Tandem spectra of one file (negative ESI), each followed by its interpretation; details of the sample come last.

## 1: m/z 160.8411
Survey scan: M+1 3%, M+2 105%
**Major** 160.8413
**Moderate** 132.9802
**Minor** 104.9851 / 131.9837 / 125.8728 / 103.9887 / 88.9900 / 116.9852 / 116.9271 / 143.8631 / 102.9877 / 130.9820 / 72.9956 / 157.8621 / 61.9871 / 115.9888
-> Reads as inorganic or metal-containing ion. Confidence 0.80. Retention 4.1 min. Collision energy 40.

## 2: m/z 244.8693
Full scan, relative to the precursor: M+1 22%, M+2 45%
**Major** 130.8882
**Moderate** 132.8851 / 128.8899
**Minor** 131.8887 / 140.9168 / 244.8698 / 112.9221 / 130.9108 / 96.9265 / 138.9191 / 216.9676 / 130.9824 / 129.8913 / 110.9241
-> Reads as inorganic or metal-containing ion. Confidence 0.80. Retention 4.1 min. Collision energy 40.

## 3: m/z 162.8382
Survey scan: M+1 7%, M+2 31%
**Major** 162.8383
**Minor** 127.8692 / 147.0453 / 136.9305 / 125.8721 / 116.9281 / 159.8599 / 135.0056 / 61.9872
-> Reads as inorganic or metal-containing ion. Confidence 0.80. Retention 4.1 min. Collision energy 40.

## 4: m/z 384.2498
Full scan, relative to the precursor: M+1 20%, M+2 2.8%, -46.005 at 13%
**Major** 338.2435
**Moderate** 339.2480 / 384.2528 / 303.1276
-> Best ion formula, uncertain: C19H34N3O5-. Retention 4.2 min. Collision energy 40.

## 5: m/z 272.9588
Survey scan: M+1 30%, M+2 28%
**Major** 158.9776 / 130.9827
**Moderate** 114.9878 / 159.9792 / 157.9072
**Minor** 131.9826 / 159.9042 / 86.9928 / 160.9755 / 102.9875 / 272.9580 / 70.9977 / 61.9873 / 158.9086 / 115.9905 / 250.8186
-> Reads as inorganic or metal-containing ion. Confidence 0.80. Retention 4.1 min. Collision energy 40.

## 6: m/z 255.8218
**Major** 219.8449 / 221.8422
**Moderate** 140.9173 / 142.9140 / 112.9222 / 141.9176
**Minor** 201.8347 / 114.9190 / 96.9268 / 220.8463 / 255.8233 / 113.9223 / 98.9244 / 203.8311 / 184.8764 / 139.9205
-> Reads as inorganic or metal-containing ion. Confidence 0.80. Retention 4.2 min. Collision energy 40.

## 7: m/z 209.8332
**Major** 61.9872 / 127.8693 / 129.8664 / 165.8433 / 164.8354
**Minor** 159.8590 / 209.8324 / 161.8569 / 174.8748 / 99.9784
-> Reads as inorganic or metal-containing ion. Confidence 0.80. Retention 4.1 min. Collision energy 40.

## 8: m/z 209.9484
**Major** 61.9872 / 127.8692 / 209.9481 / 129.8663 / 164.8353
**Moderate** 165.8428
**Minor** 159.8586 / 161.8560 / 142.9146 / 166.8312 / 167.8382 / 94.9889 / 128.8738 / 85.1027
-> Reads as inorganic or metal-containing ion. Confidence 0.80. The spectrum may be mixed. Retention 4.2 min. Collision energy 40.

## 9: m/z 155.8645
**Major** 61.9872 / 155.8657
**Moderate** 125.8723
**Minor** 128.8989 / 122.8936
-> Reads as inorganic or metal-containing ion. Confidence 0.80. The spectrum may be mixed. Retention 4.1 min. Collision energy 40.

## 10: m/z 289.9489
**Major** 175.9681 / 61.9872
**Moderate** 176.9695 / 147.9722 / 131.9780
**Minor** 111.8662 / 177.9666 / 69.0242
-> Reads as inorganic or metal-containing ion. Confidence 0.80. Retention 4.1 min. Collision energy 40.

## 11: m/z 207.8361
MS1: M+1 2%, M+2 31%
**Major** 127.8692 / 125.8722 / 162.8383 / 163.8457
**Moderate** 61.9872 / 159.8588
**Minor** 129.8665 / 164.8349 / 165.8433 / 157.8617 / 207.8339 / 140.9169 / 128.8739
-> Reads as inorganic or metal-containing ion. Confidence 0.80. Retention 4.2 min. Collision energy 40.

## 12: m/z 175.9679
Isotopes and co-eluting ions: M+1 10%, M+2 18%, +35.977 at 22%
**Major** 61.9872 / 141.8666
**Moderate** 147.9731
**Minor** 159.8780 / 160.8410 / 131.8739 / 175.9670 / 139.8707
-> Reads as inorganic or metal-containing ion. Confidence 0.80. Retention 4.1 min. Collision energy 40.

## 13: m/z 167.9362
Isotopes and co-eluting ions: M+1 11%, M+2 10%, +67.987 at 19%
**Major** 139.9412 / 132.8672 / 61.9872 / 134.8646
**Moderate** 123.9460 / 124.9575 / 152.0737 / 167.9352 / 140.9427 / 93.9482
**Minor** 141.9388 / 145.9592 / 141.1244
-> Reads as inorganic or metal-containing ion. Confidence 0.80. Retention 4.1 min. Collision energy 40.

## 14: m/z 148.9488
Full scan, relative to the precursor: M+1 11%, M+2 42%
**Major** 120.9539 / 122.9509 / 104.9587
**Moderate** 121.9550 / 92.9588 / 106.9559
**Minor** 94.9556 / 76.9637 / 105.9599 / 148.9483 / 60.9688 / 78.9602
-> Reads as inorganic or metal-containing ion. Confidence 0.80. Retention 4.1 min. Collision energy 40.

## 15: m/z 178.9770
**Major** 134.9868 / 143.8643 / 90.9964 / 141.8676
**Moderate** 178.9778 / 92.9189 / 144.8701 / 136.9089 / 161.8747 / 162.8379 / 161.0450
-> Reads as inorganic or metal-containing ion. Confidence 0.80. Retention 4.1 min. Collision energy 40.

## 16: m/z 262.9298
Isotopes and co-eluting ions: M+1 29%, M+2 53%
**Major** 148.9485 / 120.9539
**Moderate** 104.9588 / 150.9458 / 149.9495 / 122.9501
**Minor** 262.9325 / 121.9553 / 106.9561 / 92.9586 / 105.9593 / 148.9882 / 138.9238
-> Reads as inorganic or metal-containing ion. Confidence 0.80. Retention 4.1 min. Collision energy 40.

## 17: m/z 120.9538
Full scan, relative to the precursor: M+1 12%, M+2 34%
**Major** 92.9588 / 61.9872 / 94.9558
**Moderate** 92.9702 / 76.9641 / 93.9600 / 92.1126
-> Reads as inorganic or metal-containing ion. Confidence 0.80. Retention 4.2 min. Collision energy 40.

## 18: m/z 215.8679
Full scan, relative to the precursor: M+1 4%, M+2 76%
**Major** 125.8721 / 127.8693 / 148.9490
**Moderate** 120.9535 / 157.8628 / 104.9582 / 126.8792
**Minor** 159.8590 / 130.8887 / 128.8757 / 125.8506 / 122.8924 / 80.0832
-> Reads as inorganic or metal-containing ion. Confidence 0.80. Retention 4.2 min. Collision energy 40.

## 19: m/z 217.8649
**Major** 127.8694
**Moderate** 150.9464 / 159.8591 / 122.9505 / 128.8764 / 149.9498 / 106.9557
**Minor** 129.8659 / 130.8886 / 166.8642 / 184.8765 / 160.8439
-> Reads as inorganic or metal-containing ion. Confidence 0.80. Retention 4.1 min. Collision energy 40.

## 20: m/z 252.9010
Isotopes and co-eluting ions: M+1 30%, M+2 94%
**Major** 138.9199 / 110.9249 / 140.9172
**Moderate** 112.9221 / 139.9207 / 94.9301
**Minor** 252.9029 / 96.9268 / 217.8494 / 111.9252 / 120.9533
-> Reads as inorganic or metal-containing ion. Confidence 0.80. Retention 4.2 min. Collision energy 40.

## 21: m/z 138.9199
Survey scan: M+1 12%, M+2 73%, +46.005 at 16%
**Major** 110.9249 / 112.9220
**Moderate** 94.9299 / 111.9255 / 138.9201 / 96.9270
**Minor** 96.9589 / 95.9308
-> Reads as inorganic or metal-containing ion. Confidence 0.80. Retention 4.2 min. Collision energy 40.

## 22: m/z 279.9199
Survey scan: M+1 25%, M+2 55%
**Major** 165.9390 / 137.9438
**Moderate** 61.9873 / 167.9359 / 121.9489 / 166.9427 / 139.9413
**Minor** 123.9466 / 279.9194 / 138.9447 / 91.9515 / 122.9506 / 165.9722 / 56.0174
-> Reads as inorganic or metal-containing ion. Confidence 0.80. Retention 4.2 min. Collision energy 40.

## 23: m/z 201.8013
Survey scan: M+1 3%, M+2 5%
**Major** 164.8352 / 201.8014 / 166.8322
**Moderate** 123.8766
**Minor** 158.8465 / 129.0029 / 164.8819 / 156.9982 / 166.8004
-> Reads as inorganic or metal-containing ion. Confidence 0.80. Retention 4.2 min. Collision energy 40.

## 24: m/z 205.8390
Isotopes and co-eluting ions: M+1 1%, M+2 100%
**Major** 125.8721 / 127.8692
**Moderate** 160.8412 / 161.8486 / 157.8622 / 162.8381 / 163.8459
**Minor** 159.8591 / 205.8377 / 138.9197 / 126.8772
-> Reads as inorganic or metal-containing ion. Confidence 0.80. Retention 4.1 min. Collision energy 40.

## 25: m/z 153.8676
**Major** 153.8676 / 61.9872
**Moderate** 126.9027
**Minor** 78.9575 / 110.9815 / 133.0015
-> Reads as inorganic or metal-containing ion. Confidence 0.80. Retention 4.2 min. Collision energy 40.

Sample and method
Source: Homo sapiens
Instrument: Thermo Q Exactive HF-X Orbitrap
Study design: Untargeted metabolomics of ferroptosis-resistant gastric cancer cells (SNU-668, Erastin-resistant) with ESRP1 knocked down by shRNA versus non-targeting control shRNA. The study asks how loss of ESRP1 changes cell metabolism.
Genotype: non-targeting control shRNA
Material: gastric cancer cells
Strain: SNU-668 Erastin-resistant
Method: negative ion mode
Sample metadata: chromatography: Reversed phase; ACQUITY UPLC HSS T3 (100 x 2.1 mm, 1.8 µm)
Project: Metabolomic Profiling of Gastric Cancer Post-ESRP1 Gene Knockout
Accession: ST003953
